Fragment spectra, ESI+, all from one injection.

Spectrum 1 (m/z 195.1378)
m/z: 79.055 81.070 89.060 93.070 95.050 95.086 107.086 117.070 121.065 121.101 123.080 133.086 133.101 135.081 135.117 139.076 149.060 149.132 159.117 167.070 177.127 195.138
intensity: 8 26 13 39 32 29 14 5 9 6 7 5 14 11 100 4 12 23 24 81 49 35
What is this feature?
Fragments with one fitting formula: 135.117 C10H15+, 95.050 C6H7O+, 93.070 C7H9+. Observed at 6.0 min.

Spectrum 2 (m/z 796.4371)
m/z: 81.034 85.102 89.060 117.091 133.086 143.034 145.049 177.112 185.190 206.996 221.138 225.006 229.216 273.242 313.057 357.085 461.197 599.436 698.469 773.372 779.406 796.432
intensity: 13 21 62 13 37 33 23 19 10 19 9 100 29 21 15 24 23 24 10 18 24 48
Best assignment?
Fragments with one fitting formula: 117.091 C6H13O2+, 89.060 C4H9O2+, 85.102 C6H13+. Observed at 6.0 min.

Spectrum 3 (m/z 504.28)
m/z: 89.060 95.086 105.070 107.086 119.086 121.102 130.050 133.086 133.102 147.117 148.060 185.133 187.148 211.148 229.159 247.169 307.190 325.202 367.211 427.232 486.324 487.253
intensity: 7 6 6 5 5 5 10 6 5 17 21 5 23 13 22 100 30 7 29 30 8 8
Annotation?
Fragments with one fitting formula: 147.117 C11H15+, 130.050 C5H8NO3+, 89.060 C4H9O2+. Observed at 6.1 min.

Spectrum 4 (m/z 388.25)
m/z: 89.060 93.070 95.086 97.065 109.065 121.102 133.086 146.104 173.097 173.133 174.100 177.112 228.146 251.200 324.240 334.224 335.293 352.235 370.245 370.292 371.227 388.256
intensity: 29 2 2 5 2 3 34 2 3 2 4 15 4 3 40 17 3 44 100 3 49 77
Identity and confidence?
Fragments with one fitting formula: 89.060 C4H9O2+. Observed at 6.1 min.

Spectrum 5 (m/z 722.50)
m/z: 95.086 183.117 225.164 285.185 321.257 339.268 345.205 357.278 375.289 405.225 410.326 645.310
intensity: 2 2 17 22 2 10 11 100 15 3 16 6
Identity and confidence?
No annotation. Observed at 6.1 min.

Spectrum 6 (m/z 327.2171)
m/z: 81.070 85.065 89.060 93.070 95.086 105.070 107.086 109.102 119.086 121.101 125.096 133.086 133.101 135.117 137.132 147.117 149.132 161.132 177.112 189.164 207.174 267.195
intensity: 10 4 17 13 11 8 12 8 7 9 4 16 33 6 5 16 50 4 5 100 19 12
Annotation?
Fragments with one fitting formula: 149.132 C11H17+, 147.117 C11H15+, 89.060 C4H9O2+. Observed at 6.1 min.

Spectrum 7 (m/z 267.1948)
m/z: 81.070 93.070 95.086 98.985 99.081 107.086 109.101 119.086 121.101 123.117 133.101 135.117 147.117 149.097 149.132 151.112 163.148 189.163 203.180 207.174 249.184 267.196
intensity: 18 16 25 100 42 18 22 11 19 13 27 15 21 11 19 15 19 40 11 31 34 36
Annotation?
Fragments with one fitting formula: 109.101 C8H13+, 99.081 C6H11O+, 95.086 C7H11+. Observed at 6.2 min.

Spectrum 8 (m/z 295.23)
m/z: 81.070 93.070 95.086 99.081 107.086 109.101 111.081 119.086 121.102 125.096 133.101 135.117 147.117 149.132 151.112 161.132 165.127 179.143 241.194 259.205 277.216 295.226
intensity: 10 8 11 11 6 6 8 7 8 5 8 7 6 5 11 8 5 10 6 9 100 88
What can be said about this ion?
Fragments with one fitting formula: 95.086 C7H11+, 93.070 C7H9+, 81.070 C6H9+. Observed at 6.2 min.

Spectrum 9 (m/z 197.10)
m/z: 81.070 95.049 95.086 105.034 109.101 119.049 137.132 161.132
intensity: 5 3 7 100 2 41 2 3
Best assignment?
Fragments with one fitting formula: 95.086 C7H11+, 81.070 C6H9+. Observed at 6.2 min.

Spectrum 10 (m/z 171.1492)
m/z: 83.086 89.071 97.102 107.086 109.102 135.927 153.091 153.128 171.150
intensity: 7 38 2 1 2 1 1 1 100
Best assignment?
Fragments with one fitting formula: 109.102 C8H13+, 97.102 C7H13+, 89.071 C3H9N2O+. Observed at 6.2 min.

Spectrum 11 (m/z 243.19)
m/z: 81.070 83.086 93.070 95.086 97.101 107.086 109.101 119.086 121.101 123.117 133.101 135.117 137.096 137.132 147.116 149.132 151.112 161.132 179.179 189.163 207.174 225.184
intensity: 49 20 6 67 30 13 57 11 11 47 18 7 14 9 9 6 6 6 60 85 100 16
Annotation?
Fragments with one fitting formula: 109.101 C8H13+, 95.086 C7H11+, 81.070 C6H9+. Observed at 6.3 min.

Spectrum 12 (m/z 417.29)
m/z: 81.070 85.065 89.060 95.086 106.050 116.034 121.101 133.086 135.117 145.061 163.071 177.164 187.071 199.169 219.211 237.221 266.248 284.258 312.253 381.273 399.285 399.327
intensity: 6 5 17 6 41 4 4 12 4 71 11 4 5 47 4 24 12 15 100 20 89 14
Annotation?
Fragments with one fitting formula: 145.061 C5H9N2O3+, 106.050 C3H8NO3+, 89.060 C4H9O2+. Observed at 6.4 min.

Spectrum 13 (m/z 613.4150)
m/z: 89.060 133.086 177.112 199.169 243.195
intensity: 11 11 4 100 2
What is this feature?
Fragments with one fitting formula: 89.060 C4H9O2+. Observed at 6.4 min.

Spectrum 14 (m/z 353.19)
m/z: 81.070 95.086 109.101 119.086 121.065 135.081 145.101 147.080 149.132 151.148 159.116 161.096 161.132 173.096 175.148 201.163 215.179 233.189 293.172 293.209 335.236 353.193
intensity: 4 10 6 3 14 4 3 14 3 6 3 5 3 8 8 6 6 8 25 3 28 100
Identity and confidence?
Fragments with one fitting formula: 151.148 C11H19+, 121.065 C8H9O+, 95.086 C7H11+. Observed at 6.4 min.

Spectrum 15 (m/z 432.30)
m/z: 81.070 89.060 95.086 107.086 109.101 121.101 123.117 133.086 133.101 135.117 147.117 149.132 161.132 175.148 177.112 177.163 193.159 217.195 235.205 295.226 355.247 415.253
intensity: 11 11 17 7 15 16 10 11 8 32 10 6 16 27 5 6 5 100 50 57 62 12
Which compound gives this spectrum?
Fragments with one fitting formula: 161.132 C12H17+, 135.117 C10H15+, 95.086 C7H11+. Observed at 6.4 min.

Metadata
Organism or sample type: Homo sapiens
Acquired on: Q Exactive
This injection: method: Q Exactive; material: feces
Data set: AMG SeedGrant
Keywords: fecal, American gut, uk gut
